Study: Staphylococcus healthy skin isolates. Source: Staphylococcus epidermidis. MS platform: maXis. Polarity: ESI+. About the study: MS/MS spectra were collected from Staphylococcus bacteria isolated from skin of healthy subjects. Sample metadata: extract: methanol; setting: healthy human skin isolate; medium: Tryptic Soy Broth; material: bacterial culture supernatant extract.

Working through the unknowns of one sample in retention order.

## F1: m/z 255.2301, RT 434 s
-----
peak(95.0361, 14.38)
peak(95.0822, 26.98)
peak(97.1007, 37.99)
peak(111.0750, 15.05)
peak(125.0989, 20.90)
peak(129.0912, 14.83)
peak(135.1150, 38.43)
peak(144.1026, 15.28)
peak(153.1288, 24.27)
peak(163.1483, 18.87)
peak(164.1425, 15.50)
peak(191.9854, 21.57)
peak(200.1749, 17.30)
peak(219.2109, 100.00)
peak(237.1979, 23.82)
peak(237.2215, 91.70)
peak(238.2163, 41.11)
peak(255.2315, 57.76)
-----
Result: Composition C16H31O2+; not identified further.

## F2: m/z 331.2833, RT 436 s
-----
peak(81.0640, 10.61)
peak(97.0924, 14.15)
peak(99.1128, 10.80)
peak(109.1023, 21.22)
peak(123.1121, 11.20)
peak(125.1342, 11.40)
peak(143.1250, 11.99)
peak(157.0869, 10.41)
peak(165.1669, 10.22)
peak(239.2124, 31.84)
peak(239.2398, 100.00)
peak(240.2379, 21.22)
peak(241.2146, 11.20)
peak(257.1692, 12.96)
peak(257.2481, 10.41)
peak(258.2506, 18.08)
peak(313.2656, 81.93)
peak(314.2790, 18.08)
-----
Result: Likely formula C19H38O4 ([M+H]+, ion C19H39O4+). Some main peaks are unassigned, so the spectrum may be mixed.

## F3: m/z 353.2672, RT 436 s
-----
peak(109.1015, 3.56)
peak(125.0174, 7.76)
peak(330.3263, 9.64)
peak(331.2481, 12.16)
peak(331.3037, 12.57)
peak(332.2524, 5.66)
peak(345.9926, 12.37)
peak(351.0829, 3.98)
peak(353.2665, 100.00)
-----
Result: Composition C19H38NaO4+; not identified further. Another ion of the same compound would help confirm this.

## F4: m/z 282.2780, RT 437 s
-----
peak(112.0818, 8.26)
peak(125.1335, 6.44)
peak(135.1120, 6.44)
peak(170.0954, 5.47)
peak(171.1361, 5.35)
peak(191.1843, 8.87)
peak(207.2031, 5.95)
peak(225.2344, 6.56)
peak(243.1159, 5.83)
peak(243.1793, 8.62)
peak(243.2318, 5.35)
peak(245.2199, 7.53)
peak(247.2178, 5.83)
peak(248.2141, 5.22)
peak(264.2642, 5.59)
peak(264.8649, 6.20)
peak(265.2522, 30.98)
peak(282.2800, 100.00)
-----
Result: Composition C18H36NO+; not identified further.

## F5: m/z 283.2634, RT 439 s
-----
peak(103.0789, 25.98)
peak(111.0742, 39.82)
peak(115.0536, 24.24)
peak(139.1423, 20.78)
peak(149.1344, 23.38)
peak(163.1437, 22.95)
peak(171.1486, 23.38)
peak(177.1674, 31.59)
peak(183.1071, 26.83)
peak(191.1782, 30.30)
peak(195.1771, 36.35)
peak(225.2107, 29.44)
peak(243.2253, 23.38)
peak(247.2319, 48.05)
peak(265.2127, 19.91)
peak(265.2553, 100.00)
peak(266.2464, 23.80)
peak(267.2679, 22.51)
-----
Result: Composition C18H35O2+; not identified further. A better scan would help confirm this. Some main peaks are unassigned, so the spectrum may be mixed.

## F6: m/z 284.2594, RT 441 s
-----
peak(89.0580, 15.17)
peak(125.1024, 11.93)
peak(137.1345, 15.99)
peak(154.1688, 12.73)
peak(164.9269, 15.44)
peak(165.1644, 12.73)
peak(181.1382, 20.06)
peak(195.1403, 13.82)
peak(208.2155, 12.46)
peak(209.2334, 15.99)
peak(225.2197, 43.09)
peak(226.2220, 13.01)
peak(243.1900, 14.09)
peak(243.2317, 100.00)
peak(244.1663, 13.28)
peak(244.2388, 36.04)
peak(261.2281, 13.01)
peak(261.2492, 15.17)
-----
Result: Low-mass fragments fit 165.1644 C12H21+, 89.0580 C4H9O2+. Commonly read as 89.0580 (polyethylene glycol unit), though other structures fit. Formula candidates: C17H34NO2+ (score 0.26, explains 35%). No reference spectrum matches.

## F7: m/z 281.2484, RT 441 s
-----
peak(81.0706, 18.82) [C6H9+]
peak(83.0475, 25.88) [C5H7O+]
peak(91.0516, 19.21)
peak(97.0964, 25.88)
peak(111.1152, 34.52) [C8H15+]
peak(125.0976, 21.96) [C8H13O+]
peak(133.1011, 16.86) [C10H13+]
peak(137.0969, 37.65) [C9H13O+]
peak(147.1127, 20.00)
peak(161.1178, 21.96)
peak(179.1847, 22.74)
peak(190.1804, 16.08)
peak(198.1892, 21.18)
peak(207.1759, 17.26) [C14H23O+ (loss of C4H10O)]
peak(221.1060, 18.43)
peak(245.2284, 100.00) [C18H29+ (loss of 2 H2O)]
peak(263.2369, 65.48) [C18H31O+ (loss of H2O)]
peak(281.2471, 28.64) [C18H33O2+ (precursor)]
-----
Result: Likely formula C18H32O2 ([M+H]+, ion C18H33O2+).

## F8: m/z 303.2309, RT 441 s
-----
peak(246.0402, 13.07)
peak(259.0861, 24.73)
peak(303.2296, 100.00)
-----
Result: Best ion formula, uncertain: C18H32NaO2+. Another ion of the same compound would help confirm this.
